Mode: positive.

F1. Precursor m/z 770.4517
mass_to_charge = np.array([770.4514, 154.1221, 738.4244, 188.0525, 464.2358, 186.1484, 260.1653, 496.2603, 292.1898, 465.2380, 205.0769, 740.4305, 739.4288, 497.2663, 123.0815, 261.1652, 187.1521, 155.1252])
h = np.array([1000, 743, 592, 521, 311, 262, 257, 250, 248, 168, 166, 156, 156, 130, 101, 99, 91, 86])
annotation = ["C41H64N5O7S+ (precursor)", "C9H16NO+", "C40H60N5O6S+ loss of CH4O", "", "", "C10H20NO2+", "C16H22NO2+", "", "C17H26NO3+", "", "C14H9N2+", "", "", "", "C8H11O+", "", "", ""]
-> Best ion formula, uncertain: C41H64N5O7S+. (p = 0.64). RT 5.9 min.

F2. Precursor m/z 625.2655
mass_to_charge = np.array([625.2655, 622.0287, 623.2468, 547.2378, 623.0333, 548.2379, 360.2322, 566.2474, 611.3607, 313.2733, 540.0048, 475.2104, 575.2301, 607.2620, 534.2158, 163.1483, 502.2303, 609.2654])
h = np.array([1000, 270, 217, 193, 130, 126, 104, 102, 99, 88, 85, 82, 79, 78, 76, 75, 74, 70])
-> Best ion formula, uncertain: C35H37N4O7+. This scan alone may not settle the call. RT 6.2 min.

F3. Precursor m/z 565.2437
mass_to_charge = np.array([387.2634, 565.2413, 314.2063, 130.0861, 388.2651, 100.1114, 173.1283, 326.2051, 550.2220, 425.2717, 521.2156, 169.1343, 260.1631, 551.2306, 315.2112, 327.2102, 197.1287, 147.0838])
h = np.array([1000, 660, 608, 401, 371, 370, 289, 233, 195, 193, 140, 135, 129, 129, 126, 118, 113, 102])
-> By mass alone: 169.1343 C9H17N2O+, 100.1114 C6H14N+. Tentative formulas, best first: C24H41N2O11S+ (score 0.08, explains 96%). RT 6.3 min.

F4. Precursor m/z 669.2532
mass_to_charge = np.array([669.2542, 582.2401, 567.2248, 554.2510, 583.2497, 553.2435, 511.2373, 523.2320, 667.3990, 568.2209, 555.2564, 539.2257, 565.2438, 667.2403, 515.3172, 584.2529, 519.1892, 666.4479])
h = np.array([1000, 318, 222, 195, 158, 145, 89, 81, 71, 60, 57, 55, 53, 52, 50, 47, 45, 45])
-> Mass differences fit C3H2O3 to 583.2497. RT 6.3 min.

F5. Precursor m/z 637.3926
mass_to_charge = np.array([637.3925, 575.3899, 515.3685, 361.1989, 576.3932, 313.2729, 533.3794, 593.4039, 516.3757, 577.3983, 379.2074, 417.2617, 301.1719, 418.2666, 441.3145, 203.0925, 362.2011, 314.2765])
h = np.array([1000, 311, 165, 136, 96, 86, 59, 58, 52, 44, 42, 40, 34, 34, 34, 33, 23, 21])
annotation = ["C33H58NaO10+ (precursor)", "C32H56NaO7+ loss of CH2O3", "C30H52NaO5+ loss of C3H6O5", "C19H30NaO5+", "", "C19H37O3+", "C30H54NaO6+ loss of C3H4O4", "C32H58NaO8+ loss of CO2", "C30H53NaO5+•", "", "C19H32NaO6+", "C23H38NaO5+", "", "C23H39NaO5+•", "", "C9H15O5+", "", ""]
-> Likely formula C33H58O10 ([M+Na]+, ion C33H58NaO10+). Class: Prenol lipids. (p = 0.87). RT 6.3 min.
Possible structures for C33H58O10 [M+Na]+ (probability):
  30% Antibiotic X 14889C, CCC(C(=O)C(C)C(O)C(C)C1OC(O)(CC(=O)O)C(C)CC1C)C1OC(C)(C2(O)OC(CC)(C(C)O)CC2C)CC1C
  70% none of these

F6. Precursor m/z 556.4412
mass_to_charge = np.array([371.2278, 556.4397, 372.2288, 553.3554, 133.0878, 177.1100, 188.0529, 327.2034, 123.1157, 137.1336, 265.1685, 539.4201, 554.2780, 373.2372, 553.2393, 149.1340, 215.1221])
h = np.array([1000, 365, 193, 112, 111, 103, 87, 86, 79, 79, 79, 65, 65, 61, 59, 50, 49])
annotation = ["C16H35O9+ loss of C12H27N", "C28H62NO9+ (precursor)", "", "", "", "", "", "C14H31O8+", "C9H15+", "", "", "", "", "", "", "", ""]
-> Best ion formula, uncertain: C28H62NO9+. This spectrum alone may not be enough to confirm it. (p = 0.72). RT 6.4 min.
Possible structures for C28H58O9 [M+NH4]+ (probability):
  42% Octaethylene glycol monododecyl ether, CCCCCCCCCCCCOCCOCCOCCOCCOCCOCCOCCOCCO
  58% none of these

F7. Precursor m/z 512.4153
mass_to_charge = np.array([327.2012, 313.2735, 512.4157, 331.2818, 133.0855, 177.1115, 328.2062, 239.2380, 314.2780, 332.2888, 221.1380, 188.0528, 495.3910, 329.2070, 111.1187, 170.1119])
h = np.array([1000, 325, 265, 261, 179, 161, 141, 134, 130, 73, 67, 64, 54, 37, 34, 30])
annotation = ["C14H31O8+ loss of C12H27N", "", "C26H58NO8+ (precursor)", "", "C6H13O3+", "C8H17O4+", "", "C16H31O+", "", "", "C10H21O5+", "", "C26H55O8+ loss of NH3", "", "", ""]
-> Likely formula C26H54O8 ([M+NH4]+, ion C26H58NO8+). (p = 0.75). RT 6.4 min.
Possible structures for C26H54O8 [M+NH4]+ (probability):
  38% Dodecylheptaglycol, CCCCCCCCCCCCOCCOCCOCCOCCOCCOCCOCCO
  62% none of these

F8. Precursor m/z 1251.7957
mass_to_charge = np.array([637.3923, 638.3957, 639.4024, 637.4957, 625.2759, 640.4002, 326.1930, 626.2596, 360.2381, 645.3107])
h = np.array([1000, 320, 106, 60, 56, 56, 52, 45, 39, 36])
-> The ion is C66H116NaO20+. This ion alone may not settle the call. Some main peaks are unassigned, so the spectrum may be mixed. RT 6.4 min.

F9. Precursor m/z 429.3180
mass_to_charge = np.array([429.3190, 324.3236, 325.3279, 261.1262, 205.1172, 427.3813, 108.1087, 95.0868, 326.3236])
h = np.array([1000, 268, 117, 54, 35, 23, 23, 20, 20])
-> Best ion formula, uncertain: C22H46NaO6+. This ion alone may not settle the call. RT 6.4 min.

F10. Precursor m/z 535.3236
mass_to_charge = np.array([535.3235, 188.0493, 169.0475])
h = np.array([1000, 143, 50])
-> Best ion formula, uncertain: C28H48NaO8+. This scan alone may not settle the call. RT 6.8 min.

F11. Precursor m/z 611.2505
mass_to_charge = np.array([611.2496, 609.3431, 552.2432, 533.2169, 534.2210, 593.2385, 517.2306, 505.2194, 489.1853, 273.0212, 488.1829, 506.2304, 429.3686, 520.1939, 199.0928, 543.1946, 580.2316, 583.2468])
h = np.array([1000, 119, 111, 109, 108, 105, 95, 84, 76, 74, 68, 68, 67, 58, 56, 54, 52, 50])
annotation = ["C34H35N4O7+ (precursor)", "", "", "C32H29N4O4+ loss of C2H6O3", "C29H32N3O7+ loss of C5H3N", "C34H33N4O6+ loss of H2O", "C30H33N2O6+ loss of C4H2N2O", "C30H33O7+ loss of C4H2N4", "", "", "", "", "", "C27H28N4O7+•", "C5H15N2O6+", "", "C33H32N4O6+•", ""]
-> Best ion formula, uncertain: C34H35N4O7+. Class: Tetrapyrroles and derivatives. (p = 0.73). RT 6.8 min.
Possible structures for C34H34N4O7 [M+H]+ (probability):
  17% C=Cc1c(C)c2cc3[nH]c(cc4nc(cc5nc(cc1[nH]2)C(C(O)O)=C5CCC(=O)O)C(CCC(=O)O)=C4C)c(CO)c3C=C
  12% C=CC1=C(CO)c2cc3[nH]c(cc4nc(cc5[nH]c(cc1n2)c(C)c5C=C)C(C(O)O)=C4CCC(=O)O)c(CCC(=O)O)c3C
  71% none of these

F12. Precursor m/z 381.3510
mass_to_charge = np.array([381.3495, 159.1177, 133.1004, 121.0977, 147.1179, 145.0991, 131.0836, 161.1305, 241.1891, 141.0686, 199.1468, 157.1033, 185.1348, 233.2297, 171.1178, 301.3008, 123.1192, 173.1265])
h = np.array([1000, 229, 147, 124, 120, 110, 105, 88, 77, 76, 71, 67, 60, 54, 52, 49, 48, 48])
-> By mass alone: 171.1178 C13H15+, 159.1177 C12H15+. RT 6.9 min.

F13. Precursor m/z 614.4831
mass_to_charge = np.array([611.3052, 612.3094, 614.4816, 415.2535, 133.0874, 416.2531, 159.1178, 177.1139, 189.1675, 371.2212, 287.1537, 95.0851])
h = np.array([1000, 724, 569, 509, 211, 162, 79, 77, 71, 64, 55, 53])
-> Best ion formula, uncertain: C31H68NO10+. This scan alone may not settle the call. RT 7.0 min.

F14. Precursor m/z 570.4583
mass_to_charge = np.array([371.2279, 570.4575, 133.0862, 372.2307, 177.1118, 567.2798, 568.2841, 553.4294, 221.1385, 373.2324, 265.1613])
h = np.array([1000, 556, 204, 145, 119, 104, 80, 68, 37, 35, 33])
annotation = ["C16H35O9+ loss of C13H29N", "C29H64NO9+ (precursor)", "C6H13O3+", "", "C8H17O4+", "", "", "C29H61O9+ loss of NH3", "", "", ""]
-> Best ion formula, uncertain: C29H64NO9+. (p = 0.65). RT 7.0 min.
Possible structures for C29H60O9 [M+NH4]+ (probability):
  26% CCCCCCCCCCCC(C)OCCOCCOCCOCCOCCOCCOCCOCCO
  3% CCCCCCCCCCC(CC)OCCOCCOCCOCCOCCOCCOCCOCCO (in silico)
  71% none of these

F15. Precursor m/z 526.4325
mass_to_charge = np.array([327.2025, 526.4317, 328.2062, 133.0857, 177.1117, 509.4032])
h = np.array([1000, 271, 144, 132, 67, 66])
annotation = ["C14H31O8+ loss of C13H29N", "C27H60NO8+ (precursor)", "", "", "", "C27H57O8+ loss of NH3"]
-> Likely formula C27H56O8 ([M+NH4]+, ion C27H60NO8+). (p = 0.78). RT 7.0 min.
Possible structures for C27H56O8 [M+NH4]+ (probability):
  7% CCCCCCCCCCCC(C)OCCOCCOCCOCCOCCOCCOCCO (in silico)
  3% CCCCC(CCCC)(CCCC)OCCOCCOCCOCCOCCOCCOCCO
  3% CCCCCCC(CCCCCC)OCCOCCOCCOCCOCCOCCOCCO (in silico)
  3% CCCCCCCCCCC(CC)OCCOCCOCCOCCOCCOCCOCCO (in silico)
  84% none of these

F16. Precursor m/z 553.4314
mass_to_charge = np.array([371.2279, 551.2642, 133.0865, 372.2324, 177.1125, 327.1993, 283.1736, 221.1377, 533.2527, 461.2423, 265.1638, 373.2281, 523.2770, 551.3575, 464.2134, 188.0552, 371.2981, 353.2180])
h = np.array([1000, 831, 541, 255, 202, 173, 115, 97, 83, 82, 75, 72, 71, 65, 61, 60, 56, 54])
annotation = ["C16H35O9+ loss of C13H26", "", "C6H13O3+", "", "C8H17O4+", "C14H31O8+", "C12H27O7+", "C10H21O5+", "", "", "C12H25O6+", "", "", "", "", "", "", "C16H33O8+"]
-> Best ion formula, uncertain: C29H61O9+. (p = 0.69). RT 7.0 min.
Possible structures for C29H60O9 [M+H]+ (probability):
  21% CCCCCCCCCCCC(C)OCCOCCOCCOCCOCCOCCOCCOCCO
  79% none of these

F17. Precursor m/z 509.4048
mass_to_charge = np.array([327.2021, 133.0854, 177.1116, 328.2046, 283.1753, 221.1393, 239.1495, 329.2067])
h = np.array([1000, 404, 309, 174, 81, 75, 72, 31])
annotation = ["C14H31O8+ loss of C13H26", "", "", "", "C12H27O7+", "", "C10H23O6+", ""]
-> Likely formula C27H56O8 ([M+H]+, ion C27H57O8+). (p = 0.85). RT 7.1 min.
Possible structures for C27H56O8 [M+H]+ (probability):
  10% CCCCC(CCCC)(CCCC)OCCOCCOCCOCCOCCOCCOCCO
  8% CCCCCCCCCCCC(C)OCCOCCOCCOCCOCCOCCOCCO (in silico)
  6% CCCCCCCC(CCCCC)OCCOCCOCCOCCOCCOCCOCCO
  76% none of these

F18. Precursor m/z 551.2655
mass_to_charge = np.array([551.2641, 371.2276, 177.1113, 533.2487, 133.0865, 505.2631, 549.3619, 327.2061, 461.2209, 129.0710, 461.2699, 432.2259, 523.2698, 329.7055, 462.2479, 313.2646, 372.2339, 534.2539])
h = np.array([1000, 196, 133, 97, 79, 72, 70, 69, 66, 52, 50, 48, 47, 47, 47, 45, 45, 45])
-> Mass differences fit CO to 523.2698. By mass alone: 133.0865 C6H13O3+. RT 7.1 min.

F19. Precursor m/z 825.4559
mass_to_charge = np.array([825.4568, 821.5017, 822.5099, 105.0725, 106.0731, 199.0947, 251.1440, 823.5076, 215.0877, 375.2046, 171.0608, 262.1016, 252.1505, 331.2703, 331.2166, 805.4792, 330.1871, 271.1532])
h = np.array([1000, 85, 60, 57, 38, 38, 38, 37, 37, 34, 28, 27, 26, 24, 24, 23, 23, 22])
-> No annotation. RT 7.2 min.

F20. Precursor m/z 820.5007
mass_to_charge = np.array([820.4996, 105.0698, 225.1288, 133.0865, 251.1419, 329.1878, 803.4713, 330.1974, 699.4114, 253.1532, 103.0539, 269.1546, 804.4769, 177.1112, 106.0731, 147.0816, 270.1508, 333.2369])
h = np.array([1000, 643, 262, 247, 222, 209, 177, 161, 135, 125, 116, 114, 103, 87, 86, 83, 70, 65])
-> Mass differences fit NH3 to 803.4713. By mass alone: 133.0865 C6H13O3+, 105.0698 C8H9+, 103.0539 C8H7+. RT 7.2 min.

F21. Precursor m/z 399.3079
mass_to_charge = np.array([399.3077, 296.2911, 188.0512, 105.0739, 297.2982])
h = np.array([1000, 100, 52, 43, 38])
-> Best ion formula, uncertain: C26H40NO2+. The selected precursor is its M+1 isotope peak. RT 7.2 min.

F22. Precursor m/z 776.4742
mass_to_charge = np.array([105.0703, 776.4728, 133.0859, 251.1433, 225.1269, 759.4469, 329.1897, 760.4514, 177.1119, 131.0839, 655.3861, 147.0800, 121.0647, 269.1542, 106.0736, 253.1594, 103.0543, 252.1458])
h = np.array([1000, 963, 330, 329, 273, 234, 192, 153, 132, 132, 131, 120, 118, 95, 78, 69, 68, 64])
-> Mass differences fit NH3 to 759.4469. By mass alone: 105.0703 C8H9+, 103.0543 C8H7+. RT 7.2 min.

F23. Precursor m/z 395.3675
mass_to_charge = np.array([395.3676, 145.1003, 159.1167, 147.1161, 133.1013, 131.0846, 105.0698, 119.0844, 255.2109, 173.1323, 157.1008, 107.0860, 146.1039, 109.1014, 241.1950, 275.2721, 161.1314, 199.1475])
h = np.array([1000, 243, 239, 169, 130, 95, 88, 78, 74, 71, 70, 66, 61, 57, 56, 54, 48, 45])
annotation = ["C29H47+ (precursor)", "C11H13+", "C12H15+", "C11H15+", "C10H13+", "C10H11+", "C8H9+", "C9H11+", "C19H27+ loss of C10H20", "C13H17+", "C12H13+", "C8H11+", "", "C8H13+", "C18H25+ loss of C11H22", "C20H35+ loss of C9H12", "C12H17+", "C15H19+ loss of C14H28"]
-> Best ion formula, uncertain: C29H47+. Class: Steroids and steroid derivatives. (p = 0.88). RT 7.4 min.
Possible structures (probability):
  19% Ikshusterol, CCC(CCC(C)C1CCC2C3C(O)C=C4CC(O)CCC4(C)C3CCC12C)C(C)C as [M+H-2H2O]+
  4% Stigmast-4-ene-3,6-diol, CCC(CCC(C)C1CCC2C3CC(O)C4=CC(O)CCC4(C)C3CCC12C)C(C)C as [M+H-2H2O]+
  4% CCC(CCC(C)C1CCC2C3C=CC4=CC=CCC4(C)C3CCC12C)C(C)C as [M+H]+
  73% none of these

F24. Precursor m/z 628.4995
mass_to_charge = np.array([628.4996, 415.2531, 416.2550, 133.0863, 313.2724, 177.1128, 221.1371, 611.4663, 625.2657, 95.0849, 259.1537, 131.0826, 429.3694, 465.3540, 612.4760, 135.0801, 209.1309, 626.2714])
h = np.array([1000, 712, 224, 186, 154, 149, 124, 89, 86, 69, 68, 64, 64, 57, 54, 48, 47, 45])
annotation = ["C32H70NO10+ (precursor)", "C18H39O10+", "", "C6H13O3+", "C19H37O3+", "C8H17O4+", "C10H21O5+", "", "", "C7H11+", "C13H23O5+", "", "", "", "", "C9H11O+", "", ""]
-> Tentatively CCCCCCCCCCCCCCOCCOCCOCCOCCOCCOCCOCCOCCOCCO or a related isomer (C32H66O10, [M+NH4]+). This scan alone may not settle the call. (p = 0.64). RT 7.6 min.
Possible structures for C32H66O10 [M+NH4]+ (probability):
  64% CCCCCCCCCCCCCCOCCOCCOCCOCCOCCOCCOCCOCCOCCO
  36% none of these

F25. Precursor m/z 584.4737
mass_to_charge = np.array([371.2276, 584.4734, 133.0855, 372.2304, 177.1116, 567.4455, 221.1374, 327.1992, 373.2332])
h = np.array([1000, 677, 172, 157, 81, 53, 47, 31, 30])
annotation = ["C16H35O9+", "C30H66NO9+ (precursor)", "C6H13O3+", "", "C8H17O4+", "C30H63O9+ loss of NH3", "C10H21O5+", "", ""]
-> Likely formula C30H62O9 ([M+NH4]+, ion C30H66NO9+). This scan alone may not settle the call. (p = 0.76). RT 7.7 min.
Possible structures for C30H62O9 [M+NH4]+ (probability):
  31% CCCCCCCCCCCCCCOCCOCCOCCOCCOCCOCCOCCOCCO
  3% CCCCCCCCCCCCC(C)OCCOCCOCCOCCOCCOCCOCCOCCO (in silico)
  66% none of these

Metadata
Source: Cyanobacteria
Acquired on: maXis
Dataset: Cyanobacteria Plate 32 33 34
Keywords: cyanobacterial extracts
